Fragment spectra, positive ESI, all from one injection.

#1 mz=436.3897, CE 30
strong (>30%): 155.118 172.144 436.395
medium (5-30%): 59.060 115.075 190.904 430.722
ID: Candidate ion formulas, none certain: C26H50N3O2+ 0.76. If right, neutral C26H49N3O2, [M+H]+. If C26H50N3O2+: assigned ions: 172.144 C8H18N3O+, 155.118 C8H15N2O+, 115.075 C6H11O2+, 59.060 C2H7N2+. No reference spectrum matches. The spectrum may be mixed. RT = 4.0 min

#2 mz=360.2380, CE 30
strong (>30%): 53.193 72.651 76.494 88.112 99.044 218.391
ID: Tentative composition C18H34NO6+. A better scan would help confirm this. Much of the strong signal is not assigned to this ion. The spectrum may be mixed. RT = 4.0 min

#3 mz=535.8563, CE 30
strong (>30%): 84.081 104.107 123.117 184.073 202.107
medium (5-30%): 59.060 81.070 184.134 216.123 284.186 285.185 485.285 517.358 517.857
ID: Small ions: 123.117 C9H15+, 104.107 C5H14NO+, 84.081 C5H10N+, 81.070 C6H9+, 59.060 C2H7N2+. Formula: undetermined. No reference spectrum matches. The spectrum may be mixed. RT = 4.0 min

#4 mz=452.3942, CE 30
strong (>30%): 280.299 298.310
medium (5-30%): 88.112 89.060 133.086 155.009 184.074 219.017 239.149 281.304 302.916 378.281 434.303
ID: Tentative composition C24H54NO6+. The spectrum may be mixed. RT = 4.0 min

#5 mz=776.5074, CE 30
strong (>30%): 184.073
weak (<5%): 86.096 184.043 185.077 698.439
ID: Tentative composition C40H75NO11P+. Likely class: Glycerophospholipids. (p = 0.64). RT = 4.0 min.
Fragment ions: 184.073 C5H15NO4P+
Ranked candidates for C40H74NO11P [M+H]+: CCCCCCCCCCCCCC(=O)OCC(COP(=O)([O-])OCC[N+](C)(C)C)OC(=O)CC=CCC1C(O)CC(O)C1C=CC(O)CCCCC: 0.07; CCCCCCCCCCCCCC(=O)OC(COC(=O)CC=CCC1C(O)CC(O)C1C=CC(O)CCCCC)COP(=O)([O-])OCC[N+](C)(C)C: 0.05; not listed: 0.88

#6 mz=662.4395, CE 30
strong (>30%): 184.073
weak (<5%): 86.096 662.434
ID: Probably PS O-28:2, C34H64NO9P, as [M+H]+. (p = 0.74). RT = 4.0 min.
Fragment ions: 662.434 C34H65NO9P+ precursor; 184.073 C5H15NO4P+

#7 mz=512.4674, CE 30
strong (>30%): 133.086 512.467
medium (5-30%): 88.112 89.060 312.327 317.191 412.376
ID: Tentative composition C31H62NO4+. (p = 0.62) The spectrum may be mixed. RT = 4.0 min.
Fragment ions: 512.467 C31H62NO4+ precursor; 412.376 C25H50NO3+ loss of C6H12O; 88.112 C5H14N+

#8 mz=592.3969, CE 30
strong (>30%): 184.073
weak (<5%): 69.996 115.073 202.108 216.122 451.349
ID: Probably PC 22:1, C30H58NO8P, as [M+H]+. (p = 0.84). RT = 4.0 min.
Fragment ions: 216.122 C10H18NO4+; 202.108 C9H16NO4+; 184.073 C5H15NO4P+

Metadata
Sample origin: Caenorhabditis elegans
MS platform: Thermo Orbitrap ID-X Tribrid
Study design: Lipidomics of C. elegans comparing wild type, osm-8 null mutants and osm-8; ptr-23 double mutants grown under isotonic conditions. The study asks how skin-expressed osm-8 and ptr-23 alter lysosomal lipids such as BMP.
Sample metadata: material: whole worms (day 1 adults); method: positive mode lipidomics, C18; time: day 1 adult; medium: NGM plates with OP50, 51 mM NaCl; genotype: wild type
Dataset: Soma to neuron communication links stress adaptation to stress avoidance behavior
